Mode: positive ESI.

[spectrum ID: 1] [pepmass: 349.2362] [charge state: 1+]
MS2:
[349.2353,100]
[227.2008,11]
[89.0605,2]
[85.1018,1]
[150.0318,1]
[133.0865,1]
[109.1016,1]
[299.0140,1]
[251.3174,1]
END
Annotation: Ion formula probably C19H34NaO4+. A better scan would help confirm this. (p = 0.53). Retention time: 324 s.
Peak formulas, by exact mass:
- 85.1018: C6H13+
- 109.1016: C8H13+
- 227.2008: C14H27O2+
- 349.2353: C19H34NaO4+ precursor

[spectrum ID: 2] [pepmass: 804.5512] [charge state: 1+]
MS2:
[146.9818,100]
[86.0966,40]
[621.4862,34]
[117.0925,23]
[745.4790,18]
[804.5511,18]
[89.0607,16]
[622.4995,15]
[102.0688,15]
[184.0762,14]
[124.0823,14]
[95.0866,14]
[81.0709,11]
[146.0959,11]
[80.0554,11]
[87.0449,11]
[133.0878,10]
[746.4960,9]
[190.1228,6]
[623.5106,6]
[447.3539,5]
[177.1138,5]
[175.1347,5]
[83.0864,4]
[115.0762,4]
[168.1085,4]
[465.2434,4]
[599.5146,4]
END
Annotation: Ion formula probably C44H80NNaO8P+. (p = 0.78). Retention time: 330 s.
Peak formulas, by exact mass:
- 83.0864: C6H11+
- 86.0966: C5H12N+
- 87.0449: C4H7O2+
- 95.0866: C7H11+
- 115.0762: C6H11O2+
- 146.0959: C10H12N+
- 146.9818: C2H5NaO4P+
- 184.0762: C12H10NO+
- 190.1228: C12H16NO+
- 745.4790: C41H71NaO8P+
- 804.5511: C44H80NNaO8P+ precursor

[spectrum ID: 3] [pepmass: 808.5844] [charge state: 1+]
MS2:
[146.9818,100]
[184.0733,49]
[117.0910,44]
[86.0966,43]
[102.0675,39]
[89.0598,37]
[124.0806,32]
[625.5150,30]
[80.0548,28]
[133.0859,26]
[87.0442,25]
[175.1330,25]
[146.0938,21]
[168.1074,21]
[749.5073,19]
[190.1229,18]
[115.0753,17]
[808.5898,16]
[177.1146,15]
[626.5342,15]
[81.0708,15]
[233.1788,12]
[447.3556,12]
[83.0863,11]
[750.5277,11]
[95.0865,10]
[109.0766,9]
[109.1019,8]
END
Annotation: C44H84NNaO8P+; most likely C44H84NO8P as [M+Na]+. No structure assigned. Class: Glycerophospholipids. (p = 0.75). Retention time: 337 s.
Peak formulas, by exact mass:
- 81.0708: C6H9+
- 83.0863: C6H11+
- 86.0966: C5H12N+
- 87.0442: C4H7O2+
- 95.0865: C7H11+
- 109.1019: C8H13+
- 115.0753: C6H11O2+
- 117.0910: C6H13O2+
- 146.0938: C8H13NNa+
- 146.9818: C2H5NaO4P+
- 175.1330: C9H19O3+
- 190.1229: C12H16NO+
- 233.1788: C15H23NO+•
- 749.5073: C41H75NaO8P+
- 808.5898: C44H84NNaO8P+ precursor

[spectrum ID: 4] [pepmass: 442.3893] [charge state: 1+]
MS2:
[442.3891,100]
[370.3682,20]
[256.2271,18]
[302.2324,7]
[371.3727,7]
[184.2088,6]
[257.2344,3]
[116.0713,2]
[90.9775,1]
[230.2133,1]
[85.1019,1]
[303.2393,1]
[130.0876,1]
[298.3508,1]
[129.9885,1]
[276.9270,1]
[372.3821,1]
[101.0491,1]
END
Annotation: Ion formula probably C26H52NO4+. (p = 0.66). Retention time: 327 s.
Peak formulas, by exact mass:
- 85.1019: C6H13+
- 116.0713: C5H10NO2+
- 256.2271: C15H30NO2+
- 302.2324: C16H32NO4+
- 370.3682: C23H48NO2+
- 442.3891: C26H52NO4+ precursor

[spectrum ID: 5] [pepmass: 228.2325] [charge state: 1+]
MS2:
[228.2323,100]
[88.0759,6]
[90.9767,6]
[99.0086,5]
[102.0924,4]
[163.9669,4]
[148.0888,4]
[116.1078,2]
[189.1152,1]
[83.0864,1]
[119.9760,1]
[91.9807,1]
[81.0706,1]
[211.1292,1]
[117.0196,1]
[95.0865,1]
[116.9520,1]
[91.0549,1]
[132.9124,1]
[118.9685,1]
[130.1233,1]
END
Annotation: C14H30NO+; most likely C14H29NO as [M+H]+. No structure assigned. Retention time: 324 s.

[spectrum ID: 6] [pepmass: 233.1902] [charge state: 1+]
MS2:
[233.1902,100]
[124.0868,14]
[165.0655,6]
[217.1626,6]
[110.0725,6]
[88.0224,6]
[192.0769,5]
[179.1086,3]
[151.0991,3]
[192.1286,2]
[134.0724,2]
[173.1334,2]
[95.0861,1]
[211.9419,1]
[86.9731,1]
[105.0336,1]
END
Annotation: The ion is C16H25O+. A better scan would help confirm this. Retention time: 324 s.

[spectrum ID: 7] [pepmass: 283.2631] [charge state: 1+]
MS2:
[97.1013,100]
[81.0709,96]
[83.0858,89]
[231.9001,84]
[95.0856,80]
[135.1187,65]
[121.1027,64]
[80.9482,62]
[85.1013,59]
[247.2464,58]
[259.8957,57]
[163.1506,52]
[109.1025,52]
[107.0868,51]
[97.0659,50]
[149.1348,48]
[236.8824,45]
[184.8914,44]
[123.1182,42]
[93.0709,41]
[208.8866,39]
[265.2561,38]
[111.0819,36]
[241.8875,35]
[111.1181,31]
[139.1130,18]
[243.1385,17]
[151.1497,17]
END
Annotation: The ion is C18H35O2+. Retention time: 325 s.

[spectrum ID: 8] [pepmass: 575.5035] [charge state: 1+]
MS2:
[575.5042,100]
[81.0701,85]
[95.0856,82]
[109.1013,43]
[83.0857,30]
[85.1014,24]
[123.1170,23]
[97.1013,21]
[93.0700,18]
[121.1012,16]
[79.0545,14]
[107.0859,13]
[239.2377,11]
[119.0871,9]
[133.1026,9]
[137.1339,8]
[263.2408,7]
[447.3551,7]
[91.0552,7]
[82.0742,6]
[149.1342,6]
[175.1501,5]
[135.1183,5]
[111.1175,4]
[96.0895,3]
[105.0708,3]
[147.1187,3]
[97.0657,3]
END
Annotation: Ion formula probably C37H67O4+. The call may need more than this one scan. (p = 0.60). Retention time: 325 s.
Peak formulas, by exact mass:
- 79.0545: C6H7+
- 81.0701: C6H9+
- 83.0857: C6H11+
- 85.1014: C6H13+
- 91.0552: C7H7+
- 93.0700: C7H9+
- 95.0856: C7H11+
- 97.1013: C7H13+
- 107.0859: C8H11+
- 109.1013: C8H13+
- 111.1175: C8H15+
- 121.1012: C9H13+
- 123.1170: C9H15+
- 239.2377: C16H31O+
- 575.5042: C37H67O4+ precursor

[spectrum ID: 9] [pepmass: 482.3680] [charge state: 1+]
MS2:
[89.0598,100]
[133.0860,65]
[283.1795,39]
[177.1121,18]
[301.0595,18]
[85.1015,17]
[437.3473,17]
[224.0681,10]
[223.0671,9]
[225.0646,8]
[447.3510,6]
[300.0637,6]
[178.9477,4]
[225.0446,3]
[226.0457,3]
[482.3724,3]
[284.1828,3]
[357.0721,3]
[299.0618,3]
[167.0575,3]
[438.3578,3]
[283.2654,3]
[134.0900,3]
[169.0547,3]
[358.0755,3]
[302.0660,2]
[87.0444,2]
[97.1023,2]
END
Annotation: C24H52NO8+; most likely C24H48O8 as [M+NH4]+. No structure assigned. (p = 0.80). Retention time: 333 s.
Peak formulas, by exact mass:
- 85.1015: C6H13+
- 89.0598: C4H9O2+
- 133.0860: C6H13O3+
- 177.1121: C8H17O4+
- 437.3473: C23H49O7+
- 482.3724: C24H52NO8+ precursor

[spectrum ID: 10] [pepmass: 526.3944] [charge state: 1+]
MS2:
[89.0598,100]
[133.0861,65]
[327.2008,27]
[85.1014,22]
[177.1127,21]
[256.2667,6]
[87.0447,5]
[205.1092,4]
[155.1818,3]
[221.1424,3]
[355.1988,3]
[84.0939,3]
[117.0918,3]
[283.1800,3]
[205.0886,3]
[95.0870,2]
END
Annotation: C26H56NO9+; most likely C26H52O9 as [M+NH4]+. No structure assigned. Class: Carboxylic acids and derivatives. (p = 0.79). Retention time: 332 s.
Structure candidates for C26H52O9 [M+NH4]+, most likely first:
- CCCCCCCCCCCOCCOCCOCCOCCOCCOCCOCCOC=O (in silico), p=14%
- other, p=86%
Peak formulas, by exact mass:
- 85.1014: C6H13+
- 87.0447: C4H7O2+
- 89.0598: C4H9O2+
- 133.0861: C6H13O3+
- 177.1127: C8H17O4+
- 327.2008: C14H31O8+

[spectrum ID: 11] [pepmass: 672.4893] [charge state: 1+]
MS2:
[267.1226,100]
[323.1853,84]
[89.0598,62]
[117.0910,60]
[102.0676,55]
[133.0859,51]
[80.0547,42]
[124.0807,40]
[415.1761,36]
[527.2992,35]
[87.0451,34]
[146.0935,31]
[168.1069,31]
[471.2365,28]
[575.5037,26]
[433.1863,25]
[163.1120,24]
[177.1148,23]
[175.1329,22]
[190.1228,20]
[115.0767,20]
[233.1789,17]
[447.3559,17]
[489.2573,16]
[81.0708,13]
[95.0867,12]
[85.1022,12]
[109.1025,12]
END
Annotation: Ion formula probably C33H70NO12+. (p = 0.57). Retention time: 335 s.
Peak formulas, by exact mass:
- 81.0708: C6H9+
- 85.1022: C6H13+
- 87.0451: C4H7O2+
- 89.0598: C4H9O2+
- 117.0910: C6H13O2+
- 133.0859: C6H13O3+
- 163.1120: C11H15O+
- 175.1329: C9H19O3+
- 177.1148: C11H15NO+•
- 190.1228: C12H16NO+
- 233.1789: C15H23NO+•
- 267.1226: C14H19O5+
- 323.1853: C18H27O5+

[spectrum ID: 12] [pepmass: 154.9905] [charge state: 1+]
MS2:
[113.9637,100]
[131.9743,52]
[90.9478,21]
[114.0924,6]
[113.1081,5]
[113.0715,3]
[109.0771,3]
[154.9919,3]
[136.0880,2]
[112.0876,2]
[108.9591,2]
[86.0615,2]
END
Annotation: Reads as inorganic or metal-containing ion. (p = 0.80). Retention time: 329 s.

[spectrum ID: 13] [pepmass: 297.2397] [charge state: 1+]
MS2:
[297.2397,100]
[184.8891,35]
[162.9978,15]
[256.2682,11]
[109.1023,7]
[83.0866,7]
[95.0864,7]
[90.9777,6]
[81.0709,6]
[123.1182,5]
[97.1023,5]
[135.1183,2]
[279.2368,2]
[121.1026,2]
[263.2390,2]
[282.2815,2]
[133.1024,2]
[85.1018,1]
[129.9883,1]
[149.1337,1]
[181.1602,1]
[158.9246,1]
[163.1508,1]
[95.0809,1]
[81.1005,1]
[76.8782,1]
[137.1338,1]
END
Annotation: Not annotated. Retention time: 331 s.

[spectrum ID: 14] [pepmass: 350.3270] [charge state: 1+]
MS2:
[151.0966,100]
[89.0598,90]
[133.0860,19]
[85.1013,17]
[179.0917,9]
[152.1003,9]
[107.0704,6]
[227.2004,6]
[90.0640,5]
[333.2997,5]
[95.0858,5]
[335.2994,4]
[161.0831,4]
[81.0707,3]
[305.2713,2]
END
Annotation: [M+NH4]+ of C19H40O4; a weak lead is 2-[2-(2-tridecoxyethoxy)ethoxy]ethanol, CCCCCCCCCCCCCOCCOCCOCCO or something close to it. Class: Organooxygen compounds. (p = 0.55). Retention time: 335 s.
Structure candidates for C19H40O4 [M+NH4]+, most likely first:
- 2-[2-(2-tridecoxyethoxy)ethoxy]ethanol, CCCCCCCCCCCCCOCCOCCOCCO, p=55%
- 2-[2-[2-(11-methyldodecoxy)ethoxy]ethoxy]ethanol, CC(C)CCCCCCCCCCOCCOCCOCCO, p=7%
- other, p=38%
Peak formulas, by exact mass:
- 85.1013: C6H13+
- 95.0858: C7H11+
- 107.0704: C4H11O3+
- 151.0966: C6H15O4+
- 333.2997: C19H41O4+

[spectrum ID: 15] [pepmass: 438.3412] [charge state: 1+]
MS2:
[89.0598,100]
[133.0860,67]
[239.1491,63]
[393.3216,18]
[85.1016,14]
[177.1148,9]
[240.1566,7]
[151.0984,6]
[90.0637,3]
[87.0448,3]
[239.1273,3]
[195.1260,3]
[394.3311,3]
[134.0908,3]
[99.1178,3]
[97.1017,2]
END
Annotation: Ion formula probably C22H48NO7+. (p = 0.53). Retention time: 334 s.
Peak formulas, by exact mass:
- 85.1016: C6H13+
- 89.0598: C4H9O2+
- 133.0860: C6H13O3+
- 239.1491: C10H23O6+
- 393.3216: C21H45O6+

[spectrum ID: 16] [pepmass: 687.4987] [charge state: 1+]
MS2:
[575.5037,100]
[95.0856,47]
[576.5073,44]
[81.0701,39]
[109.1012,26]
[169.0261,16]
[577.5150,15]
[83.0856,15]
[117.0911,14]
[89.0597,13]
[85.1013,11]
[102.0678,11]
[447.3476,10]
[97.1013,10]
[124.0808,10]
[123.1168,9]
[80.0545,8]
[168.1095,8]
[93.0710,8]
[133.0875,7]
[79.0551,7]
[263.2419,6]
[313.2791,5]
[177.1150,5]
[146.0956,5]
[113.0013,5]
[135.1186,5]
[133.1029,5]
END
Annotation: C38H72O8P+; most likely C38H71O8P as [M+H]+. No structure assigned. Class: Glycerophospholipids. (p = 0.85). Retention time: 325 s.
Structure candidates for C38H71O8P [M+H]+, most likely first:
- CCCCCC=CCC=CCCCCCCCC(=O)OC(COC(=O)CCCCCCCCCCCCCCC)COP(=O)(O)OC, p=21%
- CCCCCCCC=CCCCCCCCC(=O)OCC(COP(=O)(O)OC)OC(=O)CCCCCCCC=CCCCCCCC, p=5%
- other, p=74%
Peak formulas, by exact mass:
- 79.0551: C6H7+
- 81.0701: C6H9+
- 83.0856: C6H11+
- 85.1013: C6H13+
- 95.0856: C7H11+
- 97.1013: C7H13+
- 109.1012: C8H13+
- 117.0911: C6H13O2+
- 123.1168: C9H15+
- 169.0261: C4H10O5P+
- 447.3476: C28H47O4+
- 575.5037: C37H67O4+

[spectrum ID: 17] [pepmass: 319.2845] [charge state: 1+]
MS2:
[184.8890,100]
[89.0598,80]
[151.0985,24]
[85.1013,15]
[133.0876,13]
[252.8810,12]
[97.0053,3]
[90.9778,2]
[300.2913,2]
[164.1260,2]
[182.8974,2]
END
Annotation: The ion is C18H39O4+. A better scan would help confirm this. Much of the strong signal is not assigned to this ion. Retention time: 331 s.

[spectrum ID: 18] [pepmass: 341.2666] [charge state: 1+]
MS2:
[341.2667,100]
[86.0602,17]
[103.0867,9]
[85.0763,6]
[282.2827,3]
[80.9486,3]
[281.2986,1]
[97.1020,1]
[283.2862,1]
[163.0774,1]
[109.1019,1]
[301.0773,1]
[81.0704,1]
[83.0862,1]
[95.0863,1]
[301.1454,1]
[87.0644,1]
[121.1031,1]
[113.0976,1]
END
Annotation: No annotation. Retention time: 329 s.

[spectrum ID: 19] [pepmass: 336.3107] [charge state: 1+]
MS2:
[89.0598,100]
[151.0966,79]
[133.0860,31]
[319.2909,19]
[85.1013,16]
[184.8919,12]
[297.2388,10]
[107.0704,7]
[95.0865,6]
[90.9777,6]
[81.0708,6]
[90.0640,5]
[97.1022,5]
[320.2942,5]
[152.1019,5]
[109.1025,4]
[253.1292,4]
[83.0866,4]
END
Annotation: Likely Triethylene Glycol Monododecyl Ether, CCCCCCCCCCCCOCCOCCOCCO or a close isomer (C18H38O4, [M+NH4]+). Class: Organooxygen compounds. (p = 0.70). Retention time: 331 s.
Structure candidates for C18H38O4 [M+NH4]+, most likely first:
- Triethylene Glycol Monododecyl Ether, CCCCCCCCCCCCOCCOCCOCCO, p=70%
- 2-[2-[2-(10-methylundecoxy)ethoxy]ethoxy]ethanol, CC(C)CCCCCCCCCOCCOCCOCCO, p=6%
- 2-[2-[2-(3-methylundecoxy)ethoxy]ethoxy]ethanol, CCCCCCCCC(C)CCOCCOCCOCCO, p=5%
- 2-[2-[2-(9-methylundecoxy)ethoxy]ethoxy]ethanol, CCC(C)CCCCCCCCOCCOCCOCCO, p=4%
- 2-[2-[2-(5-methylundecoxy)ethoxy]ethoxy]ethanol, CCCCCCC(C)CCCCOCCOCCOCCO, p=3%
- other, p=12%
Peak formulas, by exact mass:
- 81.0708: C6H9+
- 85.1013: C6H13+
- 95.0865: C7H11+
- 97.1022: C7H13+
- 107.0704: C4H11O3+
- 151.0966: C6H15O4+

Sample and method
Organism: Zea mays
Instrument: Q-Exactive
Preparation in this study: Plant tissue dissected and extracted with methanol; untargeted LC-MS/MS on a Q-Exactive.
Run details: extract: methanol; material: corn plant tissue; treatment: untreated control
Title: Corn-Bacillus Interaction V
Keywords: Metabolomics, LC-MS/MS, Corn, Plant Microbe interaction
